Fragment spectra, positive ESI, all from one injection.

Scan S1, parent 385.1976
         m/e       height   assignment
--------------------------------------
     81.0697            1
     95.0852            1
    107.0854            1
    109.1009            1
    163.0362           16  C7H8NaO3+
    245.1507           44 C14H22NaO2+
    246.1541            5
    307.1670            1
    353.1720            1
    385.1975          100  precursor
Assignment: C21H30NaO5+; most likely C21H30O5 as [M+Na]+. No structure assigned. Confidence 0.72. It comes off at 5.4 min.
Ranked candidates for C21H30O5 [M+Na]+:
  0.06 Talarolutin A, CC1CC(=O)C2=C(O1)OC1(C)CCC3C(C)(C)C(O)CC(=O)C3(C)C1C2
  0.04 CC1CC(=O)C2=C(O1)OC1(C)CCC3(O)C(C)(C)CCC(=O)C3(C)C1C2
  0.90 other

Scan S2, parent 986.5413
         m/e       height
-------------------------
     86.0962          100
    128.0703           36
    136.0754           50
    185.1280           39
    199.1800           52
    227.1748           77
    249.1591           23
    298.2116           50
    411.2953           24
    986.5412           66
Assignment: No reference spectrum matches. No confident formula. Low-mass fragments fit 136.0754 C8H10NO+, 128.0703 C6H10NO2+, 86.0962 C5H12N+. Possible markers: 136.0754 (tyrosine immonium), 86.0962 (leucine or isoleucine immonium). It comes off at 5.1 min.

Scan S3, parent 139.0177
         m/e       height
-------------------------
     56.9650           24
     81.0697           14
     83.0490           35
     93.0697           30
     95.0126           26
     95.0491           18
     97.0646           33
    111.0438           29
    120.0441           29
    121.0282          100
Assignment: Likely calcium adduct ion: CaC4H7N2O+. This scan alone may not settle the call. Confidence 0.77. It comes off at 5.4 min.

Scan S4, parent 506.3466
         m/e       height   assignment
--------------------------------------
     85.0646           31     C5H9O+
    113.0595           27    C6H9O2+
    251.1789           12    C19H23+
    269.1895           12   C19H25O+
    287.1999          100  C19H27O2+
    288.2032           12
    317.2468           23  C21H33O2+
    411.2885           20  C27H39O3+
    429.2988           62  C27H41O4+
    447.3098           35  C27H43O5+
Assignment: C29H48NO6+; most likely C29H44O6 as [M+NH4]+. No structure assigned. Confidence 0.81. It comes off at 5.5 min.
Ranked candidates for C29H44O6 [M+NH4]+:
  0.16 CC(=O)OC1CC(C)COC12OC1CC3C4CC(=O)C5CC(O)CCC5(C)C4CCC3(C)C1C2C
  0.84 other

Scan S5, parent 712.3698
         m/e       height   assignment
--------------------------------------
     69.0699           22      C5H9+
     71.0855           42     C5H11+
     97.0283           22    C5H5O2+
     97.0647           14     C6H9O+
     99.0803          100    C6H11O+
    115.0752           92   C6H11O2+
    127.0388           40    C6H7O3+
    243.1223           22  C12H19O5+
    259.1174           13  C12H19O6+
    261.1328           27  C12H21O6+
Assignment: Tentative composition C32H58NO16+. Confidence 0.68. It comes off at 5.3 min.

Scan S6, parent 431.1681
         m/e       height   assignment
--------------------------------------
    149.0594           14    C9H9O2+
    175.0386           57   C10H7O3+
    177.0542           51   C10H9O3+
    203.0334           28   C11H7O4+
    214.1069           30
    221.0439          100   C11H9O5+
    270.1929           11
    271.2050           14
    412.2852           26
    413.2958           14
Assignment: C23H27O8+; most likely C23H26O8 as [M+H]+. No structure assigned. Confidence 0.75. It comes off at 5.3 min.

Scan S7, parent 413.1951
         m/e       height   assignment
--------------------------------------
     67.0542            9      C5H7+
    109.1010           39     C8H13+
    137.0959            6    C9H13O+
    173.0594            5   C11H9O2+
    174.0671           11 C11H10O2+•
    214.1071            5
    253.1945            5    C19H25+
    325.1789            7  C21H25O3+
    341.2102           15  C22H29O3+
    413.1945          100  precursor
Assignment: C24H29O6+; most likely C24H28O6 as [M+H]+. No structure assigned. Confidence 0.87. It comes off at 5.5 min.

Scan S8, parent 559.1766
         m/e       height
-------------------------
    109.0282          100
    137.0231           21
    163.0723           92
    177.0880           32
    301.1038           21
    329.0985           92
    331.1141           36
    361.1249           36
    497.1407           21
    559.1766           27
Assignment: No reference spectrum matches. Candidate ion formulas, none certain: C26H32NaO12+, score 0.21. Low-mass fragments fit 109.0282 C6H5O2+. It comes off at 5.2 min.

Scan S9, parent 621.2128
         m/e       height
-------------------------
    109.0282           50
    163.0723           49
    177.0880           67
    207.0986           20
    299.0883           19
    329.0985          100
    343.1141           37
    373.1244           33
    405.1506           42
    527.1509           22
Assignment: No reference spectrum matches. Candidate ion formulas, none certain: C28H38NaO14+, score 0.09. Low-mass fragments fit 109.0282 C6H5O2+. It comes off at 5.1 min.

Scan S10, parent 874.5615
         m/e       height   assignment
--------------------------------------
     86.0962           68    C5H12N+
    128.0703           18  C6H10NO2+
    136.0754           17   C8H10NO+
    199.1800           55 C11H23N2O+
    227.1747          100 C12H23N2O2+
    267.2425           11 C16H31N2O+
    295.2371           14 C17H31N2O2+
    340.2582           38 C18H34N3O3+
    453.3422           12
    729.4879           13 C39H65N6O7+
Assignment: Tentative composition C45H76N7O10+. Confidence 0.56. It comes off at 5.1 min.

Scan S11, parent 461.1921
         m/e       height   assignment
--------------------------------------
     81.0698            4      C6H9+
     99.0439            8    C5H7O2+
    145.1008            4    C11H13+
    269.1895            4   C19H25O+
    287.1999           25  C19H27O2+
    299.0882           12 C15H16NaO5+
    407.2552            4
    425.2659            8
    443.2773           19
    461.1924          100  precursor
Assignment: C26H30NaO6+; most likely C26H30O6 as [M+Na]+. No structure assigned. This ion alone may not settle the call. Confidence 0.85. It comes off at 5.4 min.

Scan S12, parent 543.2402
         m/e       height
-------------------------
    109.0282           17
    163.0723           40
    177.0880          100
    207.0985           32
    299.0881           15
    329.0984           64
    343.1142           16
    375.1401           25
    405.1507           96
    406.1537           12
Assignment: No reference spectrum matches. No confident formula. Low-mass fragments fit 109.0282 C6H5O2+. It comes off at 5.2 min.

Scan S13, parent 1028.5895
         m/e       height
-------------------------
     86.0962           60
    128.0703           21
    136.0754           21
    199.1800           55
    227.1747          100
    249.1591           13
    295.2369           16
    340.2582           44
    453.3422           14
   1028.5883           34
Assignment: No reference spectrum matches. No confident formula. Low-mass fragments fit 136.0754 C8H10NO+, 128.0703 C6H10NO2+, 86.0962 C5H12N+. Possible markers: 136.0754 (tyrosine immonium), 86.0962 (leucine or isoleucine immonium). It comes off at 5.5 min.

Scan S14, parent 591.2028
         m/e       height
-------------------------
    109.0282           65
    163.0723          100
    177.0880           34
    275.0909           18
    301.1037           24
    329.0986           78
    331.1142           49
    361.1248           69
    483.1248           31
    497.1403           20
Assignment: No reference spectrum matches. Candidate ion formulas, none certain: C27H36NaO13+, score 0.33. Low-mass fragments fit 109.0282 C6H5O2+. It comes off at 5.2 min.

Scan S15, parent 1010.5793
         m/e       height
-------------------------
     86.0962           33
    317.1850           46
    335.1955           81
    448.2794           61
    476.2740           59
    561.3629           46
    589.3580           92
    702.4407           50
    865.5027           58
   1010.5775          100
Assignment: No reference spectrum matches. No confident formula. Low-mass fragments fit 86.0962 C5H12N+. Possible markers: 86.0962 (leucine or isoleucine immonium). It comes off at 5.4 min.

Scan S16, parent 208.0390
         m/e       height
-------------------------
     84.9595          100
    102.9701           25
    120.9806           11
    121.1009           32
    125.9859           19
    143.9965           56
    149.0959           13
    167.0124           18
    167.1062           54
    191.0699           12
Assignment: Likely calcium adduct ion: CaC7H10N3O2+. This scan alone may not settle the call. Confidence 0.79. It comes off at 5.2 min.

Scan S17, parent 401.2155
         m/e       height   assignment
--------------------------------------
     71.0855           87     C5H11+
     81.0698           16      C6H9+
     99.0803          100    C6H11O+
    105.0696           19      C8H9+
    107.0854           20     C8H11+
    109.0283           17    C6H5O2+
    127.0387           43    C6H7O3+
    145.1008           21    C11H13+
    196.0966           24
    201.1634           63    C15H21+
Assignment: C20H33O8+; most likely C20H32O8 as [M+H]+. No structure assigned. Confidence 0.72. It comes off at 5.4 min.

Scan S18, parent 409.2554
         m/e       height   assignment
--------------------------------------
     81.0697            5      C6H9+
    105.0697            5      C8H9+
    119.0853            8     C9H11+
    127.1115            5    C8H15O+
    203.1791            5    C15H23+
    221.1895            5   C15H25O+
    345.0045           10
    363.0152            9
    368.0204           12
    409.2549          100  precursor
Assignment: C21H38NaO6+; most likely C21H38O6 as [M+Na]+. No structure assigned. This ion alone may not settle the call. Confidence 0.88. It comes off at 5.4 min.

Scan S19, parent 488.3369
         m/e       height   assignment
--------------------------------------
     85.0646           35     C5H9O+
    113.0595           31    C6H9O2+
    121.1009           14     C9H13+
    287.1999          100  C19H27O2+
    317.2469           28  C21H33O2+
    392.0654           45
    411.2884           23  C27H39O3+
    429.2988           73  C27H41O4+
    447.3093           35  C27H43O5+
    448.1279           38
Assignment: Tentative composition C29H46NO5+. This ion alone may not settle the call. Confidence 0.73. It comes off at 5.2 min.

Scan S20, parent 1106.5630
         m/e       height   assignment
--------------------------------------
     86.0962           28    C5H12N+
    136.0754            9   C8H10NO+
    138.0546           16   C7H8NO2+
    182.1534           11  C11H20NO+
    210.1482           15 C12H20NO2+
    319.2005           61 C18H27N2O3+
    323.2318            8 C18H31N2O3+
    366.2738            7 C20H36N3O3+
    825.4723            8
   1106.5621          100  precursor
Assignment: Tentative composition C56H80N7O16+. Confidence 0.51. It comes off at 5.1 min.

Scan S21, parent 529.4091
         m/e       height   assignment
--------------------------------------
     71.0490           30     C4H7O+
    107.0853           20     C8H11+
    109.1010           32     C8H13+
    125.0959           65    C8H13O+
    127.1115          100    C8H15O+
    147.1165           22    C11H15+
    155.1063           46   C9H15O2+
    183.1376           31  C11H19O2+
    201.1634           21    C15H21+
    439.3560           25  C30H47O2+
Assignment: C30H57O7+; most likely C30H56O7 as [M+H]+. No structure assigned. Confidence 0.77. It comes off at 5.1 min.

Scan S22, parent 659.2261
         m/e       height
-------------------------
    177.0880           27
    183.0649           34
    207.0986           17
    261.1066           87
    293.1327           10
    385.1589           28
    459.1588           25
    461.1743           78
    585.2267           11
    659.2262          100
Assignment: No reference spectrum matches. No confident formula. Neutral losses: C2H2O3 to 585.2267. It comes off at 5.4 min.

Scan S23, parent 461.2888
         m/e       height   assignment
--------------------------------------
     81.0698           49      C6H9+
     85.0647           33     C5H9O+
     95.0853           24     C7H11+
    113.0594           23    C6H9O2+
    283.1691           28  C19H23O2+
    301.1782           22  C19H25O3+
    407.2558           30  C27H35O3+
    425.2652           42
    443.2736           53
    461.2871          100  precursor
Assignment: Ion formula C27H41O6+; adduct and structure open. Confidence 0.99. It comes off at 5.3 min.

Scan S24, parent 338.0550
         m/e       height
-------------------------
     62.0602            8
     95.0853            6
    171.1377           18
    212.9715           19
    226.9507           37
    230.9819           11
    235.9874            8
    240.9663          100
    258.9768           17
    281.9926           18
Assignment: Reads as inorganic or metal-containing ion. Confidence 0.80. It comes off at 5.3 min.

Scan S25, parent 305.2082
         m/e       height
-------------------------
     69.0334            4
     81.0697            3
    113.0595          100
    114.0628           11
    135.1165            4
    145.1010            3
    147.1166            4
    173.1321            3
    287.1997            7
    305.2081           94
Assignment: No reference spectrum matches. Candidate ion formulas, none certain: C17H30NaO3+, score 0.11. Low-mass fragments fit 113.0595 C6H9O2+. It comes off at 5.2 min.

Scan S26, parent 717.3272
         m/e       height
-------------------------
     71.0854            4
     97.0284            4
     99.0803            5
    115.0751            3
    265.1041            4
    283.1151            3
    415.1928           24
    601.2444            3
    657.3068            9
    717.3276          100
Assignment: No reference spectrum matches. No confident formula. Neutral losses: C2H4O2 to 657.3068. Low-mass fragments fit 115.0751 C6H11O2+, 99.0803 C6H11O+, 97.0284 C5H5O2+, 71.0854 C5H11+. It comes off at 5.4 min.

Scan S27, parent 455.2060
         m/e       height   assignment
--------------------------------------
     69.0698           21      C5H9+
     93.0697           10      C7H9+
    121.1009           23     C9H13+
    163.1114           14   C11H15O+
    174.0671           75 C11H10O2+•
    175.0742           13  C11H11O2+
    191.1063           17  C12H15O2+
    219.1010           69  C13H15O3+
    277.1064           16  C15H17O5+
    455.2052          100  precursor
Assignment: C26H31O7+; most likely C26H30O7 as [M+H]+. No structure assigned. Confidence 0.78. It comes off at 5.2 min.

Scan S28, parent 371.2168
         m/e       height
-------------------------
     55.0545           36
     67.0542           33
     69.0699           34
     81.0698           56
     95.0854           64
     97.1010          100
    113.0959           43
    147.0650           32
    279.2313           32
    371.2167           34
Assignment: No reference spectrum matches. Candidate ion formulas, none certain: C18H31N2O6+, score 0.74. If right, neutral C18H30N2O6, [M+H]+. Assuming C18H31N2O6+: assigned ions: 147.0650 C6H11O4+, 113.0959 C7H13O+, 97.1010 C7H13+, 95.0854 C7H11+, 81.0698 C6H9+, 69.0699 C5H9+, 67.0542 C5H7+, 55.0545 C4H7+. It comes off at 5.3 min.

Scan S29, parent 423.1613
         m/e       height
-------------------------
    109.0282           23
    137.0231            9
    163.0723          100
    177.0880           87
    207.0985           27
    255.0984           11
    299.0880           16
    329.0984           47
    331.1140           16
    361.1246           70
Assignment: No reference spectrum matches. Candidate ion formulas, none certain: C19H28NaO9+, score 0.49. Low-mass fragments fit 109.0282 C6H5O2+. It comes off at 5.1 min.

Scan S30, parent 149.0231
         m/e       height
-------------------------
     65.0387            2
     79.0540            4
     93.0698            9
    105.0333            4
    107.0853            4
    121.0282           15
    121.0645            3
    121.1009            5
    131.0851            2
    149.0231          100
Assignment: Ion formula C8H5O3+; adduct and structure open. It comes off at 5.2 min.

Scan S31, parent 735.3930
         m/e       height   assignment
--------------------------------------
     85.0282           10    C4H5O2+
    103.0387           13    C4H7O3+
    127.0387           26    C6H7O3+
    145.0493           11    C6H9O4+
    269.1894          100   C19H25O+
    270.1927           12
    353.2465           17  C24H33O2+
    411.2884           43  C27H39O3+
    429.2986           50  C27H41O4+
    503.2692           10 C21H43O13+
Assignment: C39H59O13+; most likely C39H58O13 as [M+H]+. No structure assigned. Confidence 0.87. It comes off at 5.5 min.

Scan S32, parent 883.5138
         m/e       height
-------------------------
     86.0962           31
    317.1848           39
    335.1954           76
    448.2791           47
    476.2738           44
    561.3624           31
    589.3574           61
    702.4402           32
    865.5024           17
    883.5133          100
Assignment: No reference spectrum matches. No confident formula. Neutral losses: H2O to 865.5024. Low-mass fragments fit 86.0962 C5H12N+. Possible markers: 86.0962 (leucine or isoleucine immonium). It comes off at 5.4 min.

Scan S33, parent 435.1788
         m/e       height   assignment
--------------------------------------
     91.0541           69      C7H7+
    105.0697           49      C8H9+
    119.0489           51     C8H7O+
    133.0646           23     C9H9O+
    133.1009          100    C10H13+
    161.0957           78   C11H13O+
    275.0906           29  C15H15O5+
    399.1581           24  C26H23O4+
    417.1691           27  C26H25O5+
    435.1786           21  precursor
Assignment: Tentative composition C26H27O6+. Confidence 0.61. It comes off at 5.3 min.

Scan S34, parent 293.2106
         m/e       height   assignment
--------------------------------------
     69.0698           23      C5H9+
     81.0698           26      C6H9+
     95.0854           23     C7H11+
    107.0853           21     C8H11+
    149.0959           27   C10H13O+
    229.0857           21
    257.0803          100
    275.0909           34
    275.2000           80  C18H27O2+
    293.2107           71  precursor
Assignment: Ion formula C18H29O3+; adduct and structure open. Confidence 0.98. It comes off at 5.2 min.

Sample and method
Species: Alternaria
MS platform: Q Exactive
Time: 3 weeks
Material: fungal culture extract
Method: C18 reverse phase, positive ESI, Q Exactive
Extract: ethyl acetate
Dataset: Chemical and Genetic Fungal Diversity
